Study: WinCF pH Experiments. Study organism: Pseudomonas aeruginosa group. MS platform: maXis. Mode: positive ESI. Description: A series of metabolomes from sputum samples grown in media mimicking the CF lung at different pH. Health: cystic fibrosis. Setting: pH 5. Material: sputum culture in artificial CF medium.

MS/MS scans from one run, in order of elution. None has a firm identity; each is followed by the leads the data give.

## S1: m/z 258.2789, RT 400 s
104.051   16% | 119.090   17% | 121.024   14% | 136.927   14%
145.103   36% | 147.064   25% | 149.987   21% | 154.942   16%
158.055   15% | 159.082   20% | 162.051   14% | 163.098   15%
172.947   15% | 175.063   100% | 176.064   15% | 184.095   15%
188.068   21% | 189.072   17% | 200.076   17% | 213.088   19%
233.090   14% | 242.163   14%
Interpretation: Best ion formula, uncertain: C16H36NO+. Much of the strong signal is not assigned to this ion.

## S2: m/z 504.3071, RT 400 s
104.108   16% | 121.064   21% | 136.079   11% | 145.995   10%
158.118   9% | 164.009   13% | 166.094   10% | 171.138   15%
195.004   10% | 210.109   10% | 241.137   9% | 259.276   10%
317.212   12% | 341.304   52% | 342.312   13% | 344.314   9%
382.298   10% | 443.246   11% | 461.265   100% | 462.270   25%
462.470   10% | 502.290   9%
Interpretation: Likely the lipid LPE 18:0 (C23H48NO7P, [M+Na]+).
Peaks: 104.108 C5H14NO+; 121.064 C8H9O+; 158.118 C8H16NO2+; 164.009 C2H8NNaO4P+; 171.138 C10H19O2+; 210.109 C9H17NNaO3+; 317.212 C20H29O3+; 341.304 C21H41O3+; 344.314 C20H42NO3+; 461.265 C21H43NaO7P+ (loss of C2H5N)

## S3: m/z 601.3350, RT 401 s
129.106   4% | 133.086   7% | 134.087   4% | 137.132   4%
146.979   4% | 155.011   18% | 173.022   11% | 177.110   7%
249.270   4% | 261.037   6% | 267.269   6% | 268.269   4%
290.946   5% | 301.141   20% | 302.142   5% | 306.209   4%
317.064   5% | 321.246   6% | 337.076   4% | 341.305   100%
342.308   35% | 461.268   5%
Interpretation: Likely the lipid LPI 18:0 (C27H53O12P, [M+H]+).
Peaks: 133.086 C6H13O3+; 137.132 C10H17+; 155.011 C3H8O5P+; 173.022 C3H10O6P+; 261.037 C6H14O9P+; 267.269 C18H35O+; 301.141 C11H26O7P+; 341.305 C21H41O3+
